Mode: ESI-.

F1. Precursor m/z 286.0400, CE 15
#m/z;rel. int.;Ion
206.0823;0.55;C11H12NO3- (loss of SO3)
286.0394;1.00;precursor
ID: Likely formula C11H13NO6S ([M-H]-, ion C11H12NO6S-).

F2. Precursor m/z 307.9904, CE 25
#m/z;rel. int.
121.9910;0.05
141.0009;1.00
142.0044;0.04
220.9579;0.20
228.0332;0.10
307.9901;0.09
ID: Neutral losses: SO3 to 228.0332. Formula candidates: C9H10NO7S2- (score 0.15, explains 89%). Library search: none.

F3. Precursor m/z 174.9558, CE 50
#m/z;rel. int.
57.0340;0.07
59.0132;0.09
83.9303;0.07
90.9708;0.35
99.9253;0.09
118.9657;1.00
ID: Reads as inorganic or metal-containing ion.

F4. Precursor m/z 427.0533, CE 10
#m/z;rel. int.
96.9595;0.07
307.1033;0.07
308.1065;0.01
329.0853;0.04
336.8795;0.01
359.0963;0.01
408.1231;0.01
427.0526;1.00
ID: Formula candidates: C14H19O13S- (score 0.25, explains 68%). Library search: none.

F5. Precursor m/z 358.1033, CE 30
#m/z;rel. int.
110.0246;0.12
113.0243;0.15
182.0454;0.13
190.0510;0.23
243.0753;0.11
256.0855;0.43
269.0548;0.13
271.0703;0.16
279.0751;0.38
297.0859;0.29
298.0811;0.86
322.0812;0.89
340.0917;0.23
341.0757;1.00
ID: Neutral losses: NH3 to 341.0757, H2O to 340.0917, 2 H2O to 322.0812, C2H4O2 to 298.0811. Formula candidates: C17H16N3O6- (score 0.56, explains 100%). The first would be C17H17N3O6 as [M-H]-. Under C17H16N3O6-: main product ions: 341.0757 C17H13N2O6-, 340.0917 C17H14N3O5-, 322.0812 C17H12N3O4-, 298.0811 C15H12N3O4-, 297.0859 C16H13N2O4-, 271.0703 C14H11N2O4-, 269.0548 C14H9N2O4-, 190.0510 C10H8NO3-, 182.0454 C8H8NO4-, 113.0243 C5H5O3-, 110.0246 C5H4NO2-. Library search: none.

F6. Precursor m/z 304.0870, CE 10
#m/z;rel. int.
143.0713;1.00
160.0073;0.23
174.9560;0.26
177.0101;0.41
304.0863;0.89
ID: Formula candidates: C12H18NO6S- (score 0.50, explains 75%). The first would be C12H19NO6S as [M-H]-. Under C12H18NO6S-: fragment formulas: 160.0073 C5H6NO3S-, 143.0713 C7H11O3-. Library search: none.

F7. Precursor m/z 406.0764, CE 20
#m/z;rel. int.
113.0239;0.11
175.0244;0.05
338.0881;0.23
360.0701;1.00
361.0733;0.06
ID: Neutral losses: CH2O2 to 360.0701. Formula candidates: C18H16NO10- (score 0.28, explains 91%). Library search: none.

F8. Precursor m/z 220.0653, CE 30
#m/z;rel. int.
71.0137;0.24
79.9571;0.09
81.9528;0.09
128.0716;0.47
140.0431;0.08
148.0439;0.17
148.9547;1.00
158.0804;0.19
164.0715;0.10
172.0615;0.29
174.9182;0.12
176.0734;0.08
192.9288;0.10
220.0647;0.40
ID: Composition C8H14NO4S-; not identified further. A better scan would help confirm this.

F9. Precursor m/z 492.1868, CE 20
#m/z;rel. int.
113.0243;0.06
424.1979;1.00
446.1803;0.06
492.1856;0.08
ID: Fragments with one fitting formula: 113.0243 C5H5O3-. Formula candidates: C24H30NO10- (score 0.36, explains 94%). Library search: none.

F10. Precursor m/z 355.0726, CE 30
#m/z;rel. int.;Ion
79.9571;0.10;
113.0242;0.04;C5H5O3-
245.0681;0.05;C11H9N4O3-
260.0917;0.52;C12H12N4O3-•
275.1152;1.00;C13H15N4O3- (loss of SO3)
355.0721;0.16;precursor
ID: Tentative composition C13H15N4O6S-.

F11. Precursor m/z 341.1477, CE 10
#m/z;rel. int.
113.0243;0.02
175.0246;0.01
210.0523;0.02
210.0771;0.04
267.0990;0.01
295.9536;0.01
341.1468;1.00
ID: Fragments with one fitting formula: 113.0243 C5H5O3-. Often a marker: 113.0243 (hexuronic acid or hexose fragment); isomers are possible. Formula candidates: C14H21N4O6- (score 0.19, explains 90%). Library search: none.

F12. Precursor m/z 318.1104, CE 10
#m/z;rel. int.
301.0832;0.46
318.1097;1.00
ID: Neutral losses: NH3 to 301.0832. Formula candidates: C15H16N3O5- (score 0.67, explains 72%); C16H20N3S2- (score 0.32, explains 72%). The first would be C15H17N3O5 as [M-H]-. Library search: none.

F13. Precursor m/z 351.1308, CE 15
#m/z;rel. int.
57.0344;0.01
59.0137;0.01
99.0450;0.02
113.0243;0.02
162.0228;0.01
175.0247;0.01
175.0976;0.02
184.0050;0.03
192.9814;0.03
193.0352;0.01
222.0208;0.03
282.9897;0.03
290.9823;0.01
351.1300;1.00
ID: Neutral losses: C6H8O6 to 175.0976. Fragments with one fitting formula: 113.0243 C5H5O3-, 59.0137 C2H3O2-, 57.0344 C3H5O-. Often a marker: 113.0243 (hexuronic acid or hexose fragment); isomers are possible. No confident formula. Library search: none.

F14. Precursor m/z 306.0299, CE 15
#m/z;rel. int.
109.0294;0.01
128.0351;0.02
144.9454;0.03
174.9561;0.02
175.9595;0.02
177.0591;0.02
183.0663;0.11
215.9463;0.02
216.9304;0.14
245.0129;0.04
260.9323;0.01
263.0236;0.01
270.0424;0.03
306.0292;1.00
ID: Likely formula C10H13NO8S ([M-H]-, ion C10H12NO8S-).

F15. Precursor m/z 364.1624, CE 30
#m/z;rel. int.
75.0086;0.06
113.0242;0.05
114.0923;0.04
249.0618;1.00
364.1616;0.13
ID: Fragments with one fitting formula: 113.0242 C5H5O3-, 75.0086 C2H3O3-. No confident formula. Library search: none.

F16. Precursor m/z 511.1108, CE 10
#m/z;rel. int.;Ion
175.0242;0.01;C6H7O6-
261.0073;0.02;
282.9887;0.01;
335.0775;0.20;C16H15O8-
511.1097;1.00;precursor
ID: Likely formula C22H24O14 ([M-H]-, ion C22H23O14-).

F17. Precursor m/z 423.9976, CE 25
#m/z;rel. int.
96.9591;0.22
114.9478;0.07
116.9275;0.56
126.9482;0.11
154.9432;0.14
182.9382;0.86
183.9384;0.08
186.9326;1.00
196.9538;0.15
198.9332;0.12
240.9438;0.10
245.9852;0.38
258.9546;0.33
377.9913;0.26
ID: Reads as inorganic or metal-containing ion. A better scan would help confirm this.

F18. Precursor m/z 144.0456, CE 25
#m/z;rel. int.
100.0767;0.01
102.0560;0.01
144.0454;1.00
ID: Likely formula C9H7NO ([M-H]-, ion C9H6NO-).

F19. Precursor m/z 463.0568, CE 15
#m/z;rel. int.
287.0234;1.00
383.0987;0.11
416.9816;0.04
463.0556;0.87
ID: Neutral losses: C6H8O6 to 287.0234. Formula candidates: C17H21O11P2- (score 0.60, explains 89%). The first would be C17H22O11P2 as [M-H]-. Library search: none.

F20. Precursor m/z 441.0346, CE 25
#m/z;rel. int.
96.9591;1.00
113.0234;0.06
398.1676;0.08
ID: Formula candidates: C14H17O14S- (score 0.68, explains 77%). The first would be C14H18O14S as [M-H]-. Under C14H17O14S-: main product ions: 113.0234 C5H5O3-, 96.9591 HO4S-. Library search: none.

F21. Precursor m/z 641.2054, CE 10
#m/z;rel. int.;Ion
87.0076;0.01;C3H3O3-
96.9589;0.01;
290.0875;0.01;C11H16NO8-
308.0981;0.15;C11H18NO9-
309.1017;0.01;
350.1087;0.01;C13H20NO10-
553.1883;0.02;C21H33N2O15- (loss of C3H4O3)
579.2041;0.01;C23H35N2O15- (loss of CH2O3)
623.1938;0.04;C24H35N2O17- (loss of H2O)
624.1963;0.01;
641.2044;1.00;precursor
ID: [M-H]- of C24H38N2O18; a weak lead is CC(=O)NC1C(O)CC(O)(C(=O)O)OC1C(O)C(CO)OC1(C(=O)O)CC(O)C(NC(C)=O)C(C(OC(C)=O)C(O)CO)O1 or something close to it. Class: Organooxygen compounds.
Structure candidates for C24H38N2O18 [M-H]-, most likely first: 0.15 CC(=O)NC1C(O)CC(OC(CO)C(O)C2OC(O)(C(=O)O)CC(O)C2NC(C)=O)(C(=O)O)OC1C(O)C(O)COC(C)=O; 0.08 CC(=O)NC1C(O)CC(O)(C(=O)O)OC1C(O)C(CO)OC1(C(=O)O)CC(O)C(NC(C)=O)C(C(OC(C)=O)C(O)CO)O1; 0.04 CC(=O)NC1C(O)CC(OC(CO)C(O)C2OC(OCC=O)(C(=O)O)CC(O)C2NC(C)=O)(C(=O)O)OC1C(O)C(O)CO; 0.73 none of these

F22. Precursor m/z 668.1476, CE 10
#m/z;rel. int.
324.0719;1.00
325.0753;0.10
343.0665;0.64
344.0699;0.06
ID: Formula candidates: C28H30NO18- (score 0.66, explains 100%). The first would be C28H31NO18 as [M-H]-. Under C28H30NO18-: fragment formulas: 343.0665 C14H15O10-, 324.0719 C14H14NO8-. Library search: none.

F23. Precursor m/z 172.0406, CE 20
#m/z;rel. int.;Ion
144.0454;0.74;C9H6NO- (loss of CO)
172.0404;1.00;precursor
ID: Likely formula C10H7NO2 ([M-H]-, ion C10H6NO2-).
Structure candidates for C10H7NO2 [M-H]-, most likely first: 0.08 4-Hydroxyquinoline-2-carbaldehyde, O=Cc1cc(=O)c2ccccc2[nH]1; 0.05 4-hydroxy-1-iminonaphthalen-2-one, N=C1C(=O)C=C(O)c2ccccc21; 0.03 8-Hydroxyquinoline-2-carboxaldehyde, O=Cc1ccc2cccc(O)c2n1; 0.84 none of these

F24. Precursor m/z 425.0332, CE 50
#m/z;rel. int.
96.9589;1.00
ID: Reads as inorganic or metal-containing ion.

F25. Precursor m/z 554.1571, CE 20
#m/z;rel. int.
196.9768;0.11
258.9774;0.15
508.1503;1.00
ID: Neutral losses: CH2O2 to 508.1503. Formula candidates: C21H32NO14S- (score 0.10, explains 96%). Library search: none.

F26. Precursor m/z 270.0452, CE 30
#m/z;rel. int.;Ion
140.9991;0.13;
144.0454;0.05;C9H6NO-
182.0281;1.00;C8H8NO2S- (loss of C3H4O3)
191.0349;0.12;C10H7O4- (loss of CH5NOS)
ID: Likely formula C11H13NO5S ([M-H]-, ion C11H12NO5S-).
Structure candidates for C11H13NO5S [M-H]-, most likely first: 0.13 4-(benzenesulfonyl)morpholine-3-carboxylic acid, O=C(O)C1COCCN1S(=O)(=O)c1ccccc1; 0.87 none of these

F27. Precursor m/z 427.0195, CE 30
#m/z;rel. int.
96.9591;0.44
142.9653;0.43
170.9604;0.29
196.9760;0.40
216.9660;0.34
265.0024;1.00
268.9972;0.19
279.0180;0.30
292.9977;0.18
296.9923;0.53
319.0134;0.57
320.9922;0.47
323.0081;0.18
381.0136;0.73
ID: Neutral losses: CH2O2 to 381.0136. Formula candidates: C13H15O14S- (score 0.15, explains 97%). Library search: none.

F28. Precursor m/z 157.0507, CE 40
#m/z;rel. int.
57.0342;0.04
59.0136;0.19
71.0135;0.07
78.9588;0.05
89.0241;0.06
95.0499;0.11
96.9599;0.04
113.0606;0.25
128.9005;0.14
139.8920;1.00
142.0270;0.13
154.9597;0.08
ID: Tentative composition C7H9O4-.

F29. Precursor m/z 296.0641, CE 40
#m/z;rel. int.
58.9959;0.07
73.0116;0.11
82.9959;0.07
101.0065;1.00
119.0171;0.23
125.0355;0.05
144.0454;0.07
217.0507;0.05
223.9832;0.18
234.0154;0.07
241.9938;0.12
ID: Formula candidates: C13H15ClN3OS- (score 0.44, explains 72%). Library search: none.

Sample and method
Study organism: Homo sapiens
Dataset: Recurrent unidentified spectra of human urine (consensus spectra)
